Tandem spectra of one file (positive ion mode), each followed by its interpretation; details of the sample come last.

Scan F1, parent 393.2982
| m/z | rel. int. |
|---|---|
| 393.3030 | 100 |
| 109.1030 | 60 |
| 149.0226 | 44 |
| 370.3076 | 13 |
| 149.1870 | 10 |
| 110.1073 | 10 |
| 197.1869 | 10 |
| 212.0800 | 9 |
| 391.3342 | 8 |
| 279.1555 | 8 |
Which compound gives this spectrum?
Tentative composition C24H41O4+. A better scan would help confirm this. Eluted at 8.3 min.

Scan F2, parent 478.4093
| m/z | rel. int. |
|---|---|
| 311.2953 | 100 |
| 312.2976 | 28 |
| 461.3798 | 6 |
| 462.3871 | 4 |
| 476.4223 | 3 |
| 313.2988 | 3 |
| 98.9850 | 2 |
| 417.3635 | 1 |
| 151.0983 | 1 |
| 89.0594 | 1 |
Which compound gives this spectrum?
The ion is C26H56NO6+. Much of the strong signal is not assigned to this ion. Eluted at 8.2 min.

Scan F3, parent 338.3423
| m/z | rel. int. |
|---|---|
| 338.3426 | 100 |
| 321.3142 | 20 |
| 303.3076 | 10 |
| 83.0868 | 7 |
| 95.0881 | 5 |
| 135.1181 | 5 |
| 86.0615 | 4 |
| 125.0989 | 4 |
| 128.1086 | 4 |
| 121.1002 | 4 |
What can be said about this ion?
Tentatively the lipid FA 22:1 amide (C22H43NO, [M+H]+). Eluted at 8.3 min.

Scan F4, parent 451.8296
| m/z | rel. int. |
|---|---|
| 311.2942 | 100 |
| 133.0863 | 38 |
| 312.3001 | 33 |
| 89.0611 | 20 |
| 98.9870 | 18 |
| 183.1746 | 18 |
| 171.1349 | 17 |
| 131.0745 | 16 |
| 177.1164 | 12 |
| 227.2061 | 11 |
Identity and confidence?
No confident formula. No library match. Eluted at 8.0 min.

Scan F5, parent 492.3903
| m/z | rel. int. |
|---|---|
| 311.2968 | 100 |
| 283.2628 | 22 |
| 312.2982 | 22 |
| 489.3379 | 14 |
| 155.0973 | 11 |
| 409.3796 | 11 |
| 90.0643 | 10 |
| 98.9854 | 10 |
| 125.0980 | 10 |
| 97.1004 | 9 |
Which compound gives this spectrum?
Likely 2-[2-[2-(2-octadecanoyloxyethoxy)ethoxy]ethoxy]acetic acid, CCCCCCCCCCCCCCCCCC(=O)OCCOCCOCCOCC(=O)O or a close isomer (C26H50O7, [M+NH4]+). A better scan would help confirm this. Eluted at 8.1 min.
Candidates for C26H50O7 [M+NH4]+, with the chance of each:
2-[2-[2-(2-octadecanoyloxyethoxy)ethoxy]ethoxy]acetic acid, CCCCCCCCCCCCCCCCCC(=O)OCCOCCOCCOCC(=O)O (0.72)
none of these (0.28)
Fragment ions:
311.2968 = C20H39O2+ (loss of C6H15NO5)
283.2628 = C18H35O2+

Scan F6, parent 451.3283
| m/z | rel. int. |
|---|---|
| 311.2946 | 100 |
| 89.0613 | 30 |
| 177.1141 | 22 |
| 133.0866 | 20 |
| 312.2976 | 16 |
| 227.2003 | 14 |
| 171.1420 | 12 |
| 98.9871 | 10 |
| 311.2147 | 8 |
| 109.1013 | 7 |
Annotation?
Low-mass fragments fit 109.1013 C8H13+. No confident formula. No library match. Eluted at 7.9 min.

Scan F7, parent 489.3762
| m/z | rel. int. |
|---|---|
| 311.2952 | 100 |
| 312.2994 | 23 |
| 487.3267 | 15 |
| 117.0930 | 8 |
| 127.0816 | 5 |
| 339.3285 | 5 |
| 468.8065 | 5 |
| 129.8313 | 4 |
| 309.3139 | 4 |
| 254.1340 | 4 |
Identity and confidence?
The ion is C27H53O7+. A better scan would help confirm this. Eluted at 8.5 min.
Fragment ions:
339.3285 = C22H43O2+ (loss of C5H10O5)
311.2952 = C20H39O2+ (loss of C7H14O5)

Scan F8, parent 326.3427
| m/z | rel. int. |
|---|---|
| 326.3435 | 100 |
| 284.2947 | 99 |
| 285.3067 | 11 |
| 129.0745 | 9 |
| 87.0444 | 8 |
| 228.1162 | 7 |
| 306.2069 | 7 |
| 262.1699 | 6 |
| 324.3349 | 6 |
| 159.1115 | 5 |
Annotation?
Tentative composition C21H44NO+. Eluted at 8.4 min.
Candidates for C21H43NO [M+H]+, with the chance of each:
N-propan-2-yloctadecanamide, CCCCCCCCCCCCCCCCCC(=O)NC(C)C (0.10)
16-methyl-N-propan-2-ylheptadecanamide, CC(C)CCCCCCCCCCCCCCC(=O)NC(C)C (0.05)
none of these (0.85)
Fragment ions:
326.3435 = C21H44NO+ (precursor)
284.2947 = C18H38NO+ (loss of C3H6)

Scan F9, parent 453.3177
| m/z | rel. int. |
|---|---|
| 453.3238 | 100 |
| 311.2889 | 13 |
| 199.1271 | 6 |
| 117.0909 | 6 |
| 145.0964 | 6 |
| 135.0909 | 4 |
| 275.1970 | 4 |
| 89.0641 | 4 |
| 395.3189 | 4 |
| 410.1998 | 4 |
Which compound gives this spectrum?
Tentative composition C26H45O6+. A better scan would help confirm this. Eluted at 8.0 min.

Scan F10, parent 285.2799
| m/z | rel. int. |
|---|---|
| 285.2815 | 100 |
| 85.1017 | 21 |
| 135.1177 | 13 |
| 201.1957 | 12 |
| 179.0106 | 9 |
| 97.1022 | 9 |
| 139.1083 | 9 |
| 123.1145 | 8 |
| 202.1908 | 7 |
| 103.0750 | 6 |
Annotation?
Tentative composition C18H37O2+. Eluted at 8.1 min.

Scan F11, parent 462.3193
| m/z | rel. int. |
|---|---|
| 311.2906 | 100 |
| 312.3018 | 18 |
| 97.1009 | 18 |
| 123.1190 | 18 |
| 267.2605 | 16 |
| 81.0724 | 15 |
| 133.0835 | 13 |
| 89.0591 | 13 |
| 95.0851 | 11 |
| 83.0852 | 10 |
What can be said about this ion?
Tentative composition C27H44NO5+. A better scan would help confirm this. Much of the strong signal is not assigned to this ion. Eluted at 7.9 min.

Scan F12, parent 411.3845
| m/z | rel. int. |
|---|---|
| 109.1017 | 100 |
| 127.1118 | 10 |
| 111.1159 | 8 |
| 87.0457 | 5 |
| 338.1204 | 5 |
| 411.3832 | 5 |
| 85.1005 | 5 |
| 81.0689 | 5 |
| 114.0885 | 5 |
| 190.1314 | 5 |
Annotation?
Tentative composition C26H51O3+. Likely class: Fatty Acyls. Eluted at 8.4 min.
Fragment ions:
411.3832 = C26H51O3+ (precursor)
127.1118 = C8H15O+
109.1017 = C8H13+
85.1005 = C6H13+

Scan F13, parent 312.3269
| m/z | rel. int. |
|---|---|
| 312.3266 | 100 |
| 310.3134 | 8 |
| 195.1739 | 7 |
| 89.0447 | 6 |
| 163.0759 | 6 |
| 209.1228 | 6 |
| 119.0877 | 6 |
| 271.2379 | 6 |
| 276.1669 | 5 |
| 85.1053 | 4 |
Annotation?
Tentative composition C20H42NO+. A better scan would help confirm this. Eluted at 8.3 min.

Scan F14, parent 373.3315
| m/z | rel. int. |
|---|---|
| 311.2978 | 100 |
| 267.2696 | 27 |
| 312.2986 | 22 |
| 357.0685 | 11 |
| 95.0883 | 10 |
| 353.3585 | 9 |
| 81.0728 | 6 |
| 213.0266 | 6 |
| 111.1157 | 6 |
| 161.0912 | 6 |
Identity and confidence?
The ion is C22H45O4+. A better scan would help confirm this. Much of the strong signal is not assigned to this ion. Eluted at 8.2 min.

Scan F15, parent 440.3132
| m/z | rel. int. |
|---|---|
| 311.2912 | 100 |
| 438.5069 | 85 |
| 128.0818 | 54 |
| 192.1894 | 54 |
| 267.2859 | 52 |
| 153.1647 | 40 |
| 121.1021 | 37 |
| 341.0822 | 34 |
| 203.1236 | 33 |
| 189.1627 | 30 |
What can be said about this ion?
Tentative composition C28H42NO3+. A better scan would help confirm this. Much of the strong signal is not assigned to this ion. Eluted at 8.0 min.

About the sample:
Species: Homo sapiens
Acquired on: maXis
Study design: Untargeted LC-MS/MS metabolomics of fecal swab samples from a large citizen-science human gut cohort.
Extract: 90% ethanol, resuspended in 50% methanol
Material: feces
Clinical group: unhealthy (not otherwise specified)
Dataset: AmericanGut3K dataset
Accession: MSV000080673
